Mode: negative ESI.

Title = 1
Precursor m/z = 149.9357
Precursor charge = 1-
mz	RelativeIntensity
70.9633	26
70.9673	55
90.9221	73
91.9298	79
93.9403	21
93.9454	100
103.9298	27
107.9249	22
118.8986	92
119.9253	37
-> Likely inorganic or metal-containing ion. (p = 0.80). Retention 1679 s. Collision energy 21.5.

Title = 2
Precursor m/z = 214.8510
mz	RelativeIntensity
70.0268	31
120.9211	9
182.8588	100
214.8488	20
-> Likely inorganic or metal-containing ion. This scan alone may not settle the call. (p = 0.78) The spectrum may be mixed. Retention 1679 s. Collision energy 21.5.

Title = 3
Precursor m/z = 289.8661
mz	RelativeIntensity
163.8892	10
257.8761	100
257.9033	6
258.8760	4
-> Likely inorganic or metal-containing ion. This scan alone may not settle the call. (p = 0.78). Retention 1679 s. Collision energy 21.5.

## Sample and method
Sample origin: Solanum lycopersicum
MS platform: Thermo Q Exactive Plus Orbitrap
Sample: strain: Moneymaker; treatment: hypoxia (48 h waterlogging); extract: isopropanol/chloroform/methanol lipid extraction; method: C30 reversed phase, negative mode; material: roots; chromatography: Reversed phase; Thermo Accucore C30 (150 x 2.1mm,2.6um)
Project: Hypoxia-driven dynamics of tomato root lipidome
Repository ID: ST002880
